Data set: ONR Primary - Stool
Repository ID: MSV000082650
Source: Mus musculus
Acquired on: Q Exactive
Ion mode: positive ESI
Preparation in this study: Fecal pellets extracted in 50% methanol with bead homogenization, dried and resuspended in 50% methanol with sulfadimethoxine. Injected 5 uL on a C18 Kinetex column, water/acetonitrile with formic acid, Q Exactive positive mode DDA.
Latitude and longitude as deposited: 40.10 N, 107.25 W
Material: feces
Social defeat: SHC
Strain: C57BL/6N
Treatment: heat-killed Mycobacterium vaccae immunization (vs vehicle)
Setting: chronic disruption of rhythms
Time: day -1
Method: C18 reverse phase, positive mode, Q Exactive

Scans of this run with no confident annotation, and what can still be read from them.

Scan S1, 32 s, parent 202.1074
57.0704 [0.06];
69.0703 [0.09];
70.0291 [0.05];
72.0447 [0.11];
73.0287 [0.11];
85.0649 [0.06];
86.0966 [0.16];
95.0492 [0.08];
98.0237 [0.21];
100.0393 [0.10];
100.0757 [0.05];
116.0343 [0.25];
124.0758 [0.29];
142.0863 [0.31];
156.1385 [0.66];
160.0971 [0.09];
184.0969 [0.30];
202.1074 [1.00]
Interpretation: [M+H-H2O]+ of C9H17NO5, probably pantothenic acid, CC(C)(CO)C(O)C(=O)NCCC(=O)O. Class: Organooxygen compounds.
Assigned peaks: 57.0704 = C4H9+ loss of C5H7NO4; 69.0703 = C5H9+ loss of C4H7NO4; 70.0291 = C3H4NO+ loss of C6H12O3; 72.0447 = C3H6NO+ loss of C6H10O3; 73.0287 = C3H5O2+ loss of C6H11NO2; 85.0649 = C5H9O+ loss of C4H7NO3; 86.0966 = C5H12N+ loss of C4H4O4; 95.0492 = C6H7O+ loss of C3H9NO3; 98.0237 = C4H4NO2+ loss of C5H12O2; 100.0393 = C4H6NO2+ loss of C5H10O2; 100.0757 = C5H10NO+ loss of C4H6O3; 116.0343 = C4H6NO3+ loss of C5H10O; 124.0758 = C7H10NO+ loss of C2H6O3; 142.0863 = C7H12NO2+ loss of C2H4O2; 160.0971 = C7H14NO3+ loss of C2H2O; 184.0969 = C9H14NO3+ loss of H2O; 202.1074 = C9H16NO4+ precursor
Chance of each structure for C9H17NO5 [M+H-H2O]+: pantothenic acid, CC(C)(CO)C(O)C(=O)NCCC(=O)O 0.84; other 0.16

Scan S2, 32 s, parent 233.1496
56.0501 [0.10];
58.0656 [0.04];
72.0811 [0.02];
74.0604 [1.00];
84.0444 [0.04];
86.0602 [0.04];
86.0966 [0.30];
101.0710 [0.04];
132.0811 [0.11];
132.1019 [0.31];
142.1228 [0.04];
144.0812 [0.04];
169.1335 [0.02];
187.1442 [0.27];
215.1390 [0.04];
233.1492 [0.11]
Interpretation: Likely formula C10H20N2O4 ([M+H]+, ion C10H21N2O4+). Class: Carboxylic acids and derivatives.
Assigned peaks: 56.0501 = C3H6N+ loss of C7H15NO4; 74.0604 = C3H8NO+ loss of C7H13NO3; 84.0444 = C4H6NO+ loss of C6H15NO3; 86.0602 = C4H8NO+ loss of C6H13NO3; 86.0966 = C5H12N+ loss of C5H9NO4; 101.0710 = C4H9N2O+ loss of C6H12O3; 132.0811 = C9H10N+ loss of CH11NO4; 132.1019 = C6H14NO2+ loss of C4H7NO2; 142.1228 = C8H16NO+ loss of C2H5NO3; 144.0812 = C10H10N+ loss of H11NO4; 187.1442 = C9H19N2O2+ loss of CH2O2; 233.1492 = C10H21N2O4+ precursor
Chance of each structure for C10H20N2O4 [M+H]+: Threonylleucine, CC(C)CC(NC(=O)C(N)C(C)O)C(=O)O 0.30; Thr-Ile, CCC(C)C(NC(=O)C(N)C(C)O)C(=O)O 0.10; other 0.60

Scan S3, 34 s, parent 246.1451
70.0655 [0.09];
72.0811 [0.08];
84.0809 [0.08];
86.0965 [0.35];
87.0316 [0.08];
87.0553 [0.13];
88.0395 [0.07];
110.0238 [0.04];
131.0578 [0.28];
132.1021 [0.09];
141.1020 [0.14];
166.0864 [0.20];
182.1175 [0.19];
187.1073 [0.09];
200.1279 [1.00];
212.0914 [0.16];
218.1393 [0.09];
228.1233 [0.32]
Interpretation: Likely formula C10H19N3O4 ([M+H]+, ion C10H20N3O4+).

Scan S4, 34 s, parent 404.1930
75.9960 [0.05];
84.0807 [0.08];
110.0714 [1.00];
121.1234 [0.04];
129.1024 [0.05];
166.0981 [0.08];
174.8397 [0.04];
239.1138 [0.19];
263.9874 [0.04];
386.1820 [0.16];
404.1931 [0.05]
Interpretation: [M+H]+ of C19H25N5O5; probably CC(O)C(NC(=O)C(N)Cc1cnc[nH]1)C(=O)NC(Cc1ccccc1)C(=O)O or a near isomer. Class: Polypeptides.
Assigned peaks: 84.0807 = C5H10N+; 110.0714 = C5H8N3+; 129.1024 = C6H13N2O+; 166.0981 = C8H12N3O+; 239.1138 = C10H15N4O3+ loss of C9H11NO2; 386.1820 = C19H24N5O4+ loss of H2O; 404.1931 = C19H26N5O5+ precursor
Chance of each structure for C19H25N5O5 [M+H]+: CC(O)C(NC(=O)C(N)Cc1cnc[nH]1)C(=O)NC(Cc1ccccc1)C(=O)O 0.73; other 0.27

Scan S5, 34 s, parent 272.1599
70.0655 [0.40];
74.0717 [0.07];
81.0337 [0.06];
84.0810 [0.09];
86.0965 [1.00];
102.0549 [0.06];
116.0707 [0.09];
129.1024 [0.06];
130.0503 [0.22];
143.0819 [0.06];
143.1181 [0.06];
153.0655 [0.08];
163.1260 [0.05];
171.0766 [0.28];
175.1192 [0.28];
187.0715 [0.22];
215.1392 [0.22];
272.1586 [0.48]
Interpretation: Tentative composition C12H22N3O4+.
Assigned peaks: 70.0655 = C4H8N+; 81.0337 = C5H5O+ loss of C7H17N3O3; 84.0810 = C5H10N+ loss of C7H12N2O4; 86.0965 = C5H12N+ loss of C7H10N2O4; 102.0549 = C4H8NO2+ loss of C8H14N2O2; 116.0707 = C5H10NO2+ loss of C7H12N2O2; 129.1024 = C6H13N2O+ loss of C6H9NO3; 130.0503 = C5H8NO3+ loss of C7H14N2O; 143.0819 = C6H11N2O2+ loss of C6H11NO2; 143.1181 = C7H15N2O+ loss of C5H7NO3; 153.0655 = C7H9N2O2+ loss of C5H13NO2; 171.0766 = C7H11N2O3+ loss of C5H11NO; 187.0715 = C7H11N2O4+ loss of C5H11N; 215.1392 = C10H19N2O3+ loss of C2H3NO; 272.1586 = C12H22N3O4+ precursor

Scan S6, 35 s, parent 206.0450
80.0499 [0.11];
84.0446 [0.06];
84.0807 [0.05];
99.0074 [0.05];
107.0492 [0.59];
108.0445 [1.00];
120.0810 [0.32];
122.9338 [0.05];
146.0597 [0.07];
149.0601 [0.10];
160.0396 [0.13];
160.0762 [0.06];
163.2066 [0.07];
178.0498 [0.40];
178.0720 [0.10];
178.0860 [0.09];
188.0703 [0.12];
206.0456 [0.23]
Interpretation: Tentative composition C10H8NO4+.
Assigned peaks: 99.0074 = C4H3O3+ loss of C6H5NO; 107.0492 = C7H7O+ loss of C3HNO3; 108.0445 = C6H6NO+ loss of C4H2O3; 160.0396 = C9H6NO2+ loss of CH2O2; 178.0498 = C9H8NO3+ loss of CO; 206.0456 = C10H8NO4+ precursor
Chance of each structure for C10H7NO4 [M+H]+: xanthurenic acid, O=C(O)c1cc(O)c2cccc(O)c2n1 0.42; other 0.58

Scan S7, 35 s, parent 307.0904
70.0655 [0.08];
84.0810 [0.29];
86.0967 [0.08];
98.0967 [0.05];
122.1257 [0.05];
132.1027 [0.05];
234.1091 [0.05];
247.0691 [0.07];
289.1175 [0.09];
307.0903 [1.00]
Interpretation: Tentative composition C12H16N2NaO6+. This scan alone may not settle the call.
Assigned peaks: 70.0655 = C4H8N+; 84.0810 = C5H10N+; 86.0967 = C5H12N+; 98.0967 = C6H12N+; 132.1027 = C6H14NO2+ loss of C6H2NNaO4; 247.0691 = C10H12N2NaO4+ loss of C2H4O2; 307.0903 = C12H16N2NaO6+ precursor

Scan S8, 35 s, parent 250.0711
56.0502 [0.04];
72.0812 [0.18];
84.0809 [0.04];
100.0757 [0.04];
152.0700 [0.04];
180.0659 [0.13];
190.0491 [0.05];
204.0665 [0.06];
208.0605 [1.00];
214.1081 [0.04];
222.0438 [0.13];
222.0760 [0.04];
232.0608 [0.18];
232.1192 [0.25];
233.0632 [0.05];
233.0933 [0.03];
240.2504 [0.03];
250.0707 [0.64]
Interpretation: Likely formula C12H11NO5 ([M+H]+, ion C12H12NO5+).
Assigned peaks: 56.0502 = C3H6N+ loss of C9H6O5; 180.0659 = C9H10NO3+ loss of C3H2O2; 190.0491 = C10H8NO3+ loss of C2H4O2; 204.0665 = C11H10NO3+ loss of CH2O2; 208.0605 = C10H10NO4+ loss of C2H2O; 232.0608 = C12H10NO4+ loss of H2O; 250.0707 = C12H12NO5+ precursor

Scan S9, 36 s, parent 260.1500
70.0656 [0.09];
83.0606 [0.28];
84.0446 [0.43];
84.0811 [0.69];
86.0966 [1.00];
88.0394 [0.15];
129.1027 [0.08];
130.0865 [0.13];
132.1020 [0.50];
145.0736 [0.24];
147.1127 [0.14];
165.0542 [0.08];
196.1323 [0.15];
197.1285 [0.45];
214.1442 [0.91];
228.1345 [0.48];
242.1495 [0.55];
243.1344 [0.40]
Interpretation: Likely formula C12H21NO5 ([M+H]+, ion C12H22NO5+). Class: Carboxylic acids and derivatives.
Assigned peaks: 70.0656 = C4H8N+ loss of C8H14O5; 84.0446 = C4H6NO+ loss of C8H16O4; 84.0811 = C5H10N+ loss of C7H12O5; 86.0966 = C5H12N+ loss of C7H10O5; 88.0394 = C3H6NO2+ loss of C9H16O3; 130.0865 = C6H12NO2+ loss of C6H10O3; 132.1020 = C6H14NO2+ loss of C6H8O3; 165.0542 = C9H9O3+ loss of C3H13NO2; 196.1323 = C11H18NO2+ loss of CH2O2 + H2O; 214.1442 = C11H20NO3+ loss of CH2O2

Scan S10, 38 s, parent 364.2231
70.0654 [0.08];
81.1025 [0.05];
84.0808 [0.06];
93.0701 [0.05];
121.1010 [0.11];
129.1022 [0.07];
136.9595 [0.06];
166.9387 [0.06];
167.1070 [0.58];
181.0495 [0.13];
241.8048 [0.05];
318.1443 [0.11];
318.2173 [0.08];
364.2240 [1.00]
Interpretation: Tentative composition C19H30N3O4+.
Assigned peaks: 70.0654 = C4H8N+; 84.0808 = C5H10N+; 93.0701 = C7H9+; 121.1010 = C9H13+; 129.1022 = C6H13N2O+; 167.1070 = C10H15O2+ loss of C9H15N3O2; 181.0495 = C9H9O4+ loss of C10H21N3; 318.2173 = C18H28N3O2+ loss of CH2O2; 364.2240 = C19H30N3O4+ precursor

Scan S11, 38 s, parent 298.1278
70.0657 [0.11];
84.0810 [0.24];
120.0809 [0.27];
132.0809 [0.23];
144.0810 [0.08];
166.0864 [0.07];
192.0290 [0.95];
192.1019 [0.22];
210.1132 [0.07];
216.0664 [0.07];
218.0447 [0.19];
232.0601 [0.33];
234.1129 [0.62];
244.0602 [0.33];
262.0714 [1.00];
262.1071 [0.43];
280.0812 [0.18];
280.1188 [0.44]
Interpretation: Tentative composition C14H20NO6+. This scan alone may not settle the call.
Assigned peaks: 70.0657 = C4H8N+; 84.0810 = C5H10N+; 120.0809 = C8H10N+ loss of C6H10O6; 132.0809 = C9H10N+ loss of C5H10O6; 144.0810 = C10H10N+ loss of C4H10O6; 166.0864 = C9H12NO2+ loss of C5H8O4; 192.1019 = C11H14NO2+ loss of C3H6O4; 210.1132 = C11H16NO3+ loss of C3H4O3; 216.0664 = C12H10NO3+ loss of C2H10O3; 218.0447 = C11H8NO4+ loss of C3H12O2; 232.0601 = C12H10NO4+ loss of C2H10O2; 234.1129 = C13H16NO3+ loss of CH2O2 + H2O; 262.1071 = C14H16NO4+ loss of 2 H2O; 280.1188 = C14H18NO5+ loss of H2O
Chance of each structure for C14H19NO6 [M+H]+: O=C(O)C(Cc1ccccc1)NCC1(O)OCC(O)C1O 0.15; O=C(O)C(Cc1ccccc1)NCC(=O)C(O)C(O)CO 0.12; other 0.73

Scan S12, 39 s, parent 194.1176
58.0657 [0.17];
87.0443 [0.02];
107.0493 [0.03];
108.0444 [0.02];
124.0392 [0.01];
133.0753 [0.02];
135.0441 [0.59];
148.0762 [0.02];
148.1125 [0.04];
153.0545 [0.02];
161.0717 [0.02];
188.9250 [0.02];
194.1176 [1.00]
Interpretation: [M]+ of C11H16NO2; best candidate, uncertain: (4-carboxyphenyl)methyl-trimethylazanium, C[N+](C)(C)Cc1ccc(C(=O)O)cc1.
Assigned peaks: 58.0657 = C3H8N+ loss of C8H8O2; 107.0493 = C7H7O+ loss of C4H9NO; 135.0441 = C8H7O2+ loss of C3H9N; 148.1125 = C10H14N+ loss of CH2O2; 194.1176 = C11H16NO2+ precursor
Chance of each structure for C11H16NO2 [M]+: (4-carboxyphenyl)methyl-trimethylazanium, C[N+](C)(C)Cc1ccc(C(=O)O)cc1 0.56; (3-carboxyphenyl)methyl-trimethylazanium, C[N+](C)(C)Cc1cccc(C(=O)O)c1 0.06; other 0.38

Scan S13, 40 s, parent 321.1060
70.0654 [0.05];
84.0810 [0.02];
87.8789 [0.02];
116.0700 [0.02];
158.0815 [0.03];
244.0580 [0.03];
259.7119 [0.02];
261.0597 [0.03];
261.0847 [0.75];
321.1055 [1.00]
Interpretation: Tentative composition C13H18N2NaO6+. This scan alone may not settle the call.
Assigned peaks: 70.0654 = C4H8N+; 158.0815 = C7H12NO3+ loss of C6H6NNaO3; 244.0580 = C11H11NNaO4+ loss of C2H7NO2; 261.0847 = C11H14N2NaO4+ loss of C2H4O2; 321.1055 = C13H18N2NaO6+ precursor

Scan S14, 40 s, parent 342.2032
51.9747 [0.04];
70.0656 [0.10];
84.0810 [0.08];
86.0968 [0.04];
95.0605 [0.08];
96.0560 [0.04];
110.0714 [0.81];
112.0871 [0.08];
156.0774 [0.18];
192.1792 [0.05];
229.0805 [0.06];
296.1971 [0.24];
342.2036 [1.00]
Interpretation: Likely formula C16H27N3O5 ([M+H]+, ion C16H28N3O5+). Class: Carboxylic acids and derivatives.
Assigned peaks: 70.0656 = C4H8N+; 84.0810 = C5H10N+; 86.0968 = C5H12N+; 95.0605 = C5H7N2+; 96.0560 = C4H6N3+; 110.0714 = C5H8N3+; 112.0871 = C5H10N3+; 156.0774 = C6H10N3O2+ loss of C10H18O3; 296.1971 = C15H26N3O3+ loss of CH2O2; 342.2036 = C16H28N3O5+ precursor
Chance of each structure for C16H27N3O5 [M+H]+: O=C(CC(O)CCCCCCCO)NC(Cc1cnc[nH]1)C(=O)O (in silico) 0.16; other 0.84

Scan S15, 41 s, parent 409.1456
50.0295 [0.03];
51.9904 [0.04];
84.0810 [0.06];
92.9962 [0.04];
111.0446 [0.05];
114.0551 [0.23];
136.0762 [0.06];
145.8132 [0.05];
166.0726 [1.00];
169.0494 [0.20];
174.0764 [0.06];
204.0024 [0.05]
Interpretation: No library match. Candidate ion formulas, none certain: C16H21N6O7+ 0.10. Small ions: 166.0726 C6H8N5O+, 136.0762 C8H10NO+, 114.0551 C5H8NO2+, 111.0446 C6H7O2+, 84.0810 C5H10N+.

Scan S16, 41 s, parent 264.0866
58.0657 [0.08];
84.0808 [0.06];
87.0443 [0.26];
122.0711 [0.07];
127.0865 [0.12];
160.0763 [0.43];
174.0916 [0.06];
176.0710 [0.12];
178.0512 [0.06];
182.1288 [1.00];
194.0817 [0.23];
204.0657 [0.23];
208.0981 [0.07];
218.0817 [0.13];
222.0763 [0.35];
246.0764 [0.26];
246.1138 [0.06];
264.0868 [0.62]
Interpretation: Tentative composition C13H14NO5+. This ion alone may not settle the call.
Assigned peaks: 58.0657 = C3H8N+; 84.0808 = C5H10N+ loss of C8H4O5; 87.0443 = C4H7O2+ loss of C9H7NO3; 160.0763 = C10H10NO+ loss of C3H4O4; 174.0916 = C11H12NO+ loss of C2H2O4; 176.0710 = C10H10NO2+ loss of C3H4O3; 194.0817 = C10H12NO3+ loss of C3H2O2; 204.0657 = C11H10NO3+ loss of C2H4O2; 218.0817 = C12H12NO3+ loss of CH2O2; 222.0763 = C11H12NO4+ loss of C2H2O; 246.0764 = C13H12NO4+ loss of H2O; 264.0868 = C13H14NO5+ precursor

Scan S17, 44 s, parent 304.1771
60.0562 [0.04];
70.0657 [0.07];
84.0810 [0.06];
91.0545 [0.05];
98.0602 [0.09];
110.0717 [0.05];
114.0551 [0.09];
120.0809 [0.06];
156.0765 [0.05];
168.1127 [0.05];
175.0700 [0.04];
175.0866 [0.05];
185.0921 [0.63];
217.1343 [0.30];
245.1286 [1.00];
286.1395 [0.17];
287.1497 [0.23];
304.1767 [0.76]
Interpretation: Tentatively N=C(N)NCCCC1NC(=O)C(Cc2ccccc2)NC1=O or a related isomer (C15H21N5O2, [M+H]+). This scan alone may not settle the call.
Assigned peaks: 70.0657 = C4H8N+; 84.0810 = C5H10N+; 91.0545 = C7H7+; 98.0602 = C5H8NO+; 110.0717 = C5H8N3+ loss of C10H14N2O2; 114.0551 = C5H8NO2+ loss of C10H14N4; 120.0809 = C8H10N+ loss of C7H12N4O2; 156.0765 = C6H10N3O2+ loss of C9H12N2; 168.1127 = C8H14N3O+ loss of C7H8N2O; 175.0866 = C10H11N2O+ loss of C5H11N3O; 217.1343 = C13H17N2O+ loss of C2H5N3O; 245.1286 = C14H17N2O2+ loss of CH5N3; 287.1497 = C15H19N4O2+ loss of NH3; 304.1767 = C15H22N5O2+ precursor
Chance of each structure for C15H21N5O2 [M+H]+: N=C(N)NCCCC1NC(=O)C(Cc2ccccc2)NC1=O 0.61; other 0.39

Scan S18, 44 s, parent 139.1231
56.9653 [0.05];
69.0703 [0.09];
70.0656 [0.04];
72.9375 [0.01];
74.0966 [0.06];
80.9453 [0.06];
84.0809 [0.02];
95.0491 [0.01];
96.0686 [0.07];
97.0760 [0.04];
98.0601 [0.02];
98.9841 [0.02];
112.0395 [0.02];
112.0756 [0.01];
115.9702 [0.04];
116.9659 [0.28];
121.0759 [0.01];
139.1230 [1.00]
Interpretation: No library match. No formula scored well. Losses from the precursor: C3H6 to 97.0760. Small ions: 97.0760 C5H9N2+, 84.0809 C5H10N+, 70.0656 C4H8N+, 69.0703 C5H9+.

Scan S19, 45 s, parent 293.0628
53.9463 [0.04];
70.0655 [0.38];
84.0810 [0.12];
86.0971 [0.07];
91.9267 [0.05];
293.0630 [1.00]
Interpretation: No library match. No formula scored well. Small ions: 86.0971 C5H12N+, 84.0810 C5H10N+, 70.0655 C4H8N+. Possible markers: 86.0971 (leucine or isoleucine immonium), 84.0810 (lysine or pipecolate immonium), 70.0655 (proline immonium).

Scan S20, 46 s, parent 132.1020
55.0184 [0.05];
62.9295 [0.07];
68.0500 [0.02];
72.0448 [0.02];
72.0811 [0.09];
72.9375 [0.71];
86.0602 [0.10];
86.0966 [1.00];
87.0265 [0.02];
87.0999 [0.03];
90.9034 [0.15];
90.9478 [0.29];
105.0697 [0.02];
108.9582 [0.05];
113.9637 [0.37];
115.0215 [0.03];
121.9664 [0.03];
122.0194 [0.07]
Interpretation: Likely formula C6H13NO2 ([M+H]+, ion C6H14NO2+). Some main peaks are unassigned, so the spectrum may be mixed.

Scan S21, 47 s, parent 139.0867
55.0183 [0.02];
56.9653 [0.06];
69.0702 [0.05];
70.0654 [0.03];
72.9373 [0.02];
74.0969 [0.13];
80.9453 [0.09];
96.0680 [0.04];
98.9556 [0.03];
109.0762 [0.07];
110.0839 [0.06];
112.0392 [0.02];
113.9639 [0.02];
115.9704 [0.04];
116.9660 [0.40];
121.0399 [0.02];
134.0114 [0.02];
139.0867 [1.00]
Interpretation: Tentative composition C7H11N2O+.

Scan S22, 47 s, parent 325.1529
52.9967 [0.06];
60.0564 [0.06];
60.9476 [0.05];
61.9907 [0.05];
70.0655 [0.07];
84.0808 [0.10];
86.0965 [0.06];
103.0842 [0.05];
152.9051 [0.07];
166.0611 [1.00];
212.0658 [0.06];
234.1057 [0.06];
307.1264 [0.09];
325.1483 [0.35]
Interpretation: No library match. No formula scored well. Small ions: 86.0965 C5H12N+, 84.0808 C5H10N+, 70.0655 C4H8N+.

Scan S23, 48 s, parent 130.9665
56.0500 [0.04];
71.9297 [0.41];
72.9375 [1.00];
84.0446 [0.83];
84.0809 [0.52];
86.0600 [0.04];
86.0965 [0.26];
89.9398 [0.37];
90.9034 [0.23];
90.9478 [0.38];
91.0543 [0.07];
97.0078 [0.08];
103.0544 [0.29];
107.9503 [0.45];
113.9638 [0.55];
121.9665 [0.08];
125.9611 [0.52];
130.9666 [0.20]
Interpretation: Likely inorganic or metal-containing ion.

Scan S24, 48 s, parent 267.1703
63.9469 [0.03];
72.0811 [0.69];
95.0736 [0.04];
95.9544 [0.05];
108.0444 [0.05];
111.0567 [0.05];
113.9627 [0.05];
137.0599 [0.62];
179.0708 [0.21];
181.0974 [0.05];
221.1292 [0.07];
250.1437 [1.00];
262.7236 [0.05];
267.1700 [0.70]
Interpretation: [M+H]+ of C14H22N2O3, probably COc1cc(CCC(=O)NCCCCN)ccc1O. Class: Phenols.
Assigned peaks: 72.0811 = C4H10N+ loss of C10H13NO3; 108.0444 = C6H6NO+ loss of C8H17NO2; 137.0599 = C8H9O2+ loss of C6H14N2O; 179.0708 = C10H11O3+ loss of C4H12N2; 181.0974 = C9H13N2O2+ loss of C5H10O; 221.1292 = C12H17N2O2+ loss of C2H6O; 250.1437 = C14H20NO3+ loss of NH3; 267.1700 = C14H23N2O3+ precursor
Chance of each structure for C14H22N2O3 [M+H]+: COc1cc(CCC(=O)NCCCCN)ccc1O 0.76; other 0.24

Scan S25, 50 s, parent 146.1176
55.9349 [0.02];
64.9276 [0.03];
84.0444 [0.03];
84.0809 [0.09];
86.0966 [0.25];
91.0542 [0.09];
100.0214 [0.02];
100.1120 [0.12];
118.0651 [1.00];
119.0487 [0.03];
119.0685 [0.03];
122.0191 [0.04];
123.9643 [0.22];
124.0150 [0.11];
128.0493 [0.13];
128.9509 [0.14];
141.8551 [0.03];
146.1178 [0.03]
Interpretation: Composition C7H16NO2+; not identified further.
